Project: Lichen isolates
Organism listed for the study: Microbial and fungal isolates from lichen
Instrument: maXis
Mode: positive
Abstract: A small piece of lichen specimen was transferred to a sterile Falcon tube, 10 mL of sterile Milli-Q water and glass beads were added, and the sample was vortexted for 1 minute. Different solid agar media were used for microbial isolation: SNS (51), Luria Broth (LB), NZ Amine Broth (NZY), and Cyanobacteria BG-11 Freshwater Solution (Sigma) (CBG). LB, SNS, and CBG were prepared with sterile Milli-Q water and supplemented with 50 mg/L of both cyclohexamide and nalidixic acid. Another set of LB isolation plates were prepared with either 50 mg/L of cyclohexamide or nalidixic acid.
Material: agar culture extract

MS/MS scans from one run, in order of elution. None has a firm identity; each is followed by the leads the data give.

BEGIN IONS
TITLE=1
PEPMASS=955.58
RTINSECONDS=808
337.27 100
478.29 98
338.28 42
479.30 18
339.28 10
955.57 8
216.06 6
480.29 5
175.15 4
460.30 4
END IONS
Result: Ion formula probably C46H89N2O14P2+. This ion alone may not settle the call.

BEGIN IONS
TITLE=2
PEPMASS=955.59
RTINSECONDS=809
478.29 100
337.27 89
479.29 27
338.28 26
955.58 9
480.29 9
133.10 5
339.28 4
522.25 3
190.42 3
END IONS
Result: Tentatively the lipid LPE 18:2 (C23H44NO7P, [2M+H]+). This ion alone may not settle the call.

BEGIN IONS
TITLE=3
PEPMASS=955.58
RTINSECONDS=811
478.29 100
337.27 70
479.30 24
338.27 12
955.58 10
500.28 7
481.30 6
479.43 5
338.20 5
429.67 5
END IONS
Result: Ion formula probably C46H89N2O14P2+. This ion alone may not settle the call.

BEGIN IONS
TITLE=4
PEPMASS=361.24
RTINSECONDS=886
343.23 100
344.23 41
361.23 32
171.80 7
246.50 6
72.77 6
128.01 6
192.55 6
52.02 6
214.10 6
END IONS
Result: Ion formula probably C20H34NaO4+. A better scan would help confirm this.

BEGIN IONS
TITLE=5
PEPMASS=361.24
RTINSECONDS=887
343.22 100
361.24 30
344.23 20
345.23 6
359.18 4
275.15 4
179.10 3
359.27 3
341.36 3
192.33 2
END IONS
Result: Ion formula probably C20H34NaO4+. A better scan would help confirm this.

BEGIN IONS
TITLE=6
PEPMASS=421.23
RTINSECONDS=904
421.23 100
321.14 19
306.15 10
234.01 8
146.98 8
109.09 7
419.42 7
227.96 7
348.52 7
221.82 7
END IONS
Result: Ion formula probably C18H39NaO7P+. A better scan would help confirm this.

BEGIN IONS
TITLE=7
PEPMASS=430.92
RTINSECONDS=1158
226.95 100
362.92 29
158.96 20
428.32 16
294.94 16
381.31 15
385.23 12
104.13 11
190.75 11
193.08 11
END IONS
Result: Reads as inorganic or metal-containing ion. A better scan would help confirm this.

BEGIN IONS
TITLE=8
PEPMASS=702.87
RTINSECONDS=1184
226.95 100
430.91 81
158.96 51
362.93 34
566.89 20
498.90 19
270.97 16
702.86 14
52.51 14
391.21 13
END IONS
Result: Probably not a sample metabolite as such: salt cluster ion, C10H6O16F6Na9+. A better scan would help confirm this.

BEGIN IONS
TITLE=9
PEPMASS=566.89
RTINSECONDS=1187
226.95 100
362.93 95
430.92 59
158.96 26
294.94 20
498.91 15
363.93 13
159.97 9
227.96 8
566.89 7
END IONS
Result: Reads as inorganic or metal-containing ion. A better scan would help confirm this.
